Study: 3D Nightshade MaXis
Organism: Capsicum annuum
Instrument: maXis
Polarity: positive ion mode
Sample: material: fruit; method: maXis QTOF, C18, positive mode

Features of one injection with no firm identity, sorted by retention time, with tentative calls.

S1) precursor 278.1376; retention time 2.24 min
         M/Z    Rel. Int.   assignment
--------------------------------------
     278.137           64 C15H20NO4+ (precursor)
     233.132            6
     222.083           10
     221.080          100 C12H13O4+ (loss of C3H7N)
     191.080            5
     177.054           28 C10H9O3+ (loss of C5H11NO)
     151.039           31 C8H7O3+ (loss of C7H13NO)
     145.028           17 C9H5O2+ (loss of C6H15NO2)
     110.098           15
      93.072            7
Assignment: Ion formula probably C15H20NO4+. (p = 0.61)

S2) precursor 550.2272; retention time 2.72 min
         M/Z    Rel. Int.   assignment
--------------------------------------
     532.216            8 C27H34NO10+ (loss of H2O)
     287.096            8
     286.091           36 C12H16NO7+
     269.084           16
     268.081          100 C12H14NO6+
     265.141           13  C15H21O4+
     251.075            5
     250.069           25 C12H12NO5+
     247.131           18  C15H19O3+
     232.058            6
     229.123            5  C15H17O2+
     217.122            7  C14H17O2+
     211.111            6   C15H15O+
     199.110            9   C14H15O+
     165.091            5  C10H13O2+
     135.081            6    C9H11O+
     127.037            7
     125.041            5
     124.039           43   C6H6NO2+
     109.029            7    C6H5O2+
     106.030            9    C6H4NO+
      97.029            6    C5H5O2+
Assignment: Likely formula C27H35NO11 ([M+H]+, ion C27H36NO11+). (p = 0.87)

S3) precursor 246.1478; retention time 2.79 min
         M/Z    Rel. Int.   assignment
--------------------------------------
     246.148          100 C15H20NO2+ (precursor)
     125.116            7
     124.113           55 C8H14N+ (loss of C7H6O2)
      93.072            3
      91.055            2
Assignment: Tentatively 3beta-Benzoyloxytropane, CN1C2CCC1CC(OC(=O)c1ccccc1)C2 (C15H19NO2, [M+H]+). (p = 0.65).
Chance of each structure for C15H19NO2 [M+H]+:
3beta-Benzoyloxytropane, CN1C2CCC1CC(OC(=O)c1ccccc1)C2 (65%)
other (35%)
